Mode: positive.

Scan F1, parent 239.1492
59.050  15 (C3H7O+)
73.029  17 (C3H5O2+)
87.044  3
89.060  100 (C4H9O2+)
90.063  4
105.034  31 (C7H5O+)
107.070  4
133.086  41 (C6H13O3+)
134.089  3
149.060  4
151.097  4 (C6H15O4+ (C4H8O2 lost))
163.076  30
164.079  3
177.112  5 (C8H17O4+ (C2H6O2 lost))
195.123  27 (C8H19O5+ (C2H4O lost))
223.118  3
239.149  6 (C10H23O6+ precursor)
ID: [M+H]+ of C10H22O6; probably pentaethylene glycol, OCCOCCOCCOCCOCCO or a near isomer. Class: Organooxygen compounds. Estimated probability 0.73. tR 1.3 min.
Structure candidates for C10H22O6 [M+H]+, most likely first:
  pentaethylene glycol, OCCOCCOCCOCCOCCO: 46%
  something else: 54%

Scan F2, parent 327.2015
73.029  9 (C3H5O2+)
87.044  6 (C4H7O2+)
89.060  100 (C4H9O2+)
90.063  4
133.086  50 (C6H13O3+)
134.089  3
177.112  12 (C8H17O4+)
239.149  3
283.175  12 (C12H27O7+ (C2H4O lost))
287.045  4
327.205  5 (C14H31O8+ precursor)
ID: Tentatively heptaethylene glycol, OCCOCCOCCOCCOCCOCCOCCO (C14H30O8, [M+H]+). Class: Organooxygen compounds. Estimated probability 0.59. tR 1.3 min.
Structure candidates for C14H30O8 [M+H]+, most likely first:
  heptaethylene glycol, OCCOCCOCCOCCOCCOCCOCCO: 59%
  something else: 41%

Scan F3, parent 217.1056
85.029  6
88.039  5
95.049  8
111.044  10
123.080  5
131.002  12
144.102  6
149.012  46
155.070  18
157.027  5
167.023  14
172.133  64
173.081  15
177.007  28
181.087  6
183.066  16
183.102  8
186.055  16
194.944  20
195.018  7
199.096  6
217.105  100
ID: Fragments with one fitting formula: 85.029 C4H5O2+. Formula: undetermined. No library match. tR 1.2 min.

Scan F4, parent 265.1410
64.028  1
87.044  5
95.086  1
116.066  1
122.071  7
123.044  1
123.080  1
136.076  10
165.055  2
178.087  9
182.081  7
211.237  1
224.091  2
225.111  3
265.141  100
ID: Tentative composition C13H22NaO4+. Another ion of the same compound would help confirm this. tR 1.2 min.

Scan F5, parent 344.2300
87.044  8 (C4H7O2+)
89.060  100 (C4H9O2+ (*CCOCCO))
105.034  70 (C7H5O+)
106.037  7
133.086  62 (C6H13O3+ (*CCOCCOCCO))
134.090  3
137.059  2
140.068  3
163.076  96 (C10H11O2+)
164.080  13
177.112  14 (C8H17O4+ (*CCOCCOCCOCCO))
181.050  10
221.138  2
283.175  2
327.202  30 (C14H31O8+ (NH3 lost))
328.204  2
ID: Likely heptaethylene glycol, OCCOCCOCCOCCOCCOCCOCCO (C14H30O8, [M+NH4]+). Class: Organooxygen compounds. Estimated probability 0.89. tR 1.2 min.
Structure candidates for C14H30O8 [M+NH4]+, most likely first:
  heptaethylene glycol, OCCOCCOCCOCCOCCOCCOCCO: 89%
  something else: 11%

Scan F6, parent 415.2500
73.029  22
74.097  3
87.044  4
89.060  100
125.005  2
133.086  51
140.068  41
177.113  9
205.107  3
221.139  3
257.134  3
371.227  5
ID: Fragments with one fitting formula: 89.060 C4H9O2+, 73.029 C3H5O2+. Formula: undetermined. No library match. tR 1.2 min.

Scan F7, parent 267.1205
73.029  31 (C3H5O2+)
87.044  2 (C4H7O2+)
89.060  34 (C4H9O2+)
93.070  2 (C7H9+)
95.085  2 (C7H11+)
99.044  2 (C5H7O2+)
99.080  2 (C6H11O+)
133.086  14 (C6H13O3+)
136.061  9
165.054  5 (C9H9O3+)
179.090  2
193.049  8 (C8H10NaO4+ (C4H10O lost))
195.122  3 (C8H19O5+ (C4HNa lost))
198.988  3
209.078  3 (C9H14NaO4+ (C3H6O lost))
220.905  2
225.109  2 (C10H18NaO4+ (C2H2O lost))
235.059  2
239.148  2
244.885  2
250.077  2
267.120  100 (C12H20NaO5+ precursor)
ID: Likely formula C12H20O5 ([M+Na]+, ion C12H20NaO5+). This scan alone may not settle the call. Estimated probability 0.77. tR 1.2 min.

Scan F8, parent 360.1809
72.080  2
85.029  4 (C4H5O2+)
87.044  2
97.029  2
102.091  15
102.973  2
105.034  37 (C7H5O+)
140.068  4
149.060  19 (C9H9O2+)
163.076  100 (C10H11O2+)
164.079  12
181.050  4 (C9H9O4+)
287.082  3
ID: Tentatively Di(propylene glycol) dibenzoate, CC(COCC(C)OC(=O)c1ccccc1)OC(=O)c1ccccc1 (C20H22O5, [M+NH4]+). Class: Benzene and substituted derivatives. Estimated probability 0.61. tR 1.3 min.
Structure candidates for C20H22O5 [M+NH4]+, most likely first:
  Di(propylene glycol) dibenzoate, CC(COCC(C)OC(=O)c1ccccc1)OC(=O)c1ccccc1: 61%
  2-(2-benzoyloxypropoxy)propyl benzoate, CC(COC(=O)c1ccccc1)OCC(C)OC(=O)c1ccccc1: 14%
  2-(1-benzoyloxypropan-2-yloxy)propyl benzoate, CC(COC(=O)c1ccccc1)OC(C)COC(=O)c1ccccc1: 6%
  3-(3-benzoyloxypropoxy)propyl benzoate, O=C(OCCCOCCCOC(=O)c1ccccc1)c1ccccc1: 4%
  something else: 15%

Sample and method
Source: Homo sapiens
Acquired on: Q Exactive
Method: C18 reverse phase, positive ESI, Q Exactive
Time: day 4
Material: feces
Extract: ethanol-water (9:1)
Keywords: SEED, untargeted metabolomics, fecal
